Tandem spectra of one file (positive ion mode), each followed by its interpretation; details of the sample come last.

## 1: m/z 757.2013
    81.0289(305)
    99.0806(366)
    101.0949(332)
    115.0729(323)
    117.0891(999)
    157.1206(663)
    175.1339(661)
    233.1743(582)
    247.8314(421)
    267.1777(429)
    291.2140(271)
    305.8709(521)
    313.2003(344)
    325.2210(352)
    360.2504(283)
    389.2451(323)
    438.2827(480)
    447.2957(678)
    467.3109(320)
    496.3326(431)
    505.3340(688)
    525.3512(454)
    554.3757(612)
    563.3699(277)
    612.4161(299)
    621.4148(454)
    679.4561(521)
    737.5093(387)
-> By mass alone: 99.0806 C6H11O+. tR 554 s.

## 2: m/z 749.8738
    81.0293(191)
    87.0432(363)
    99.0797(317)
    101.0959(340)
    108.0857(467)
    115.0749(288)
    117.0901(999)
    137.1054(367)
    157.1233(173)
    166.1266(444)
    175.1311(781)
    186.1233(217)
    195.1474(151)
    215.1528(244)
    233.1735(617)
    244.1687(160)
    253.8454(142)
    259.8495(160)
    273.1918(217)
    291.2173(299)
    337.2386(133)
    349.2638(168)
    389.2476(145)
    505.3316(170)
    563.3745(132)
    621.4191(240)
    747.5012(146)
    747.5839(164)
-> By mass alone: 87.0432 C4H7O2+. tR 555 s.

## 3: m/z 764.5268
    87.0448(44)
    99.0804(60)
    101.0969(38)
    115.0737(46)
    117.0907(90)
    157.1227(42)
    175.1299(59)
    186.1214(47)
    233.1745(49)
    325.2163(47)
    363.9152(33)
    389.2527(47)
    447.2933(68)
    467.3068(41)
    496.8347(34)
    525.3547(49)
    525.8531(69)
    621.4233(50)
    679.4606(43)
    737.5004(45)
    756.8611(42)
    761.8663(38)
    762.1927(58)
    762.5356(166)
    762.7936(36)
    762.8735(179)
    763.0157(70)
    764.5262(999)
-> Best ion formula, uncertain: C43H75NO8P+. A better scan would help confirm this. tR 555 s.

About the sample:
Source: Homo sapiens
MS platform: maXis
Sample: material: feces
Data set: Danone fermentation study
